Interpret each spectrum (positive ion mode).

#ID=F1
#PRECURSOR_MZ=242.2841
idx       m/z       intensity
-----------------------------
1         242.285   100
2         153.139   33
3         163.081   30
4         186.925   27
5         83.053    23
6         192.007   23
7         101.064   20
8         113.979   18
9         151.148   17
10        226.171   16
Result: Ion formula probably C16H36N+. Some main peaks are unassigned, so the spectrum may be mixed. Elutes at 6.2 min.

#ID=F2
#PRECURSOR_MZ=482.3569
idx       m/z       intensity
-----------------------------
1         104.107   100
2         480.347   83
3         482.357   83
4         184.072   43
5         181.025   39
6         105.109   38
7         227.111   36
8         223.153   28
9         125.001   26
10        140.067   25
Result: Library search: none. No confident formula. By mass alone: 104.107 C5H14NO+. Often a marker: 104.107 (choline); isomers are possible. Elutes at 6.2 min.

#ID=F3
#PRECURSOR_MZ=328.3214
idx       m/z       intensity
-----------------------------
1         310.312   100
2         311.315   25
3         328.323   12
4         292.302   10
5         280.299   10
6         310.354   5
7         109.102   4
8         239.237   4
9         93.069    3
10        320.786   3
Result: Ion formula C20H42NO2+; adduct and structure open. Elutes at 6.3 min.

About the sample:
Organism or sample type: Homo sapiens
MS platform: maXis
Study design: Skin swabs from a single volunteer were collected at psoriasis lesions and at nearby healthy skin to compare skin metabolites. The design is a pilot observational comparison of lesional versus healthy skin, with blanks and empty swabs.
Sample: clinical group: psoriasis; method: C18 reverse phase, ESI positive, maXis; extract: ethanol-water (1:1); material: skin swab
Project: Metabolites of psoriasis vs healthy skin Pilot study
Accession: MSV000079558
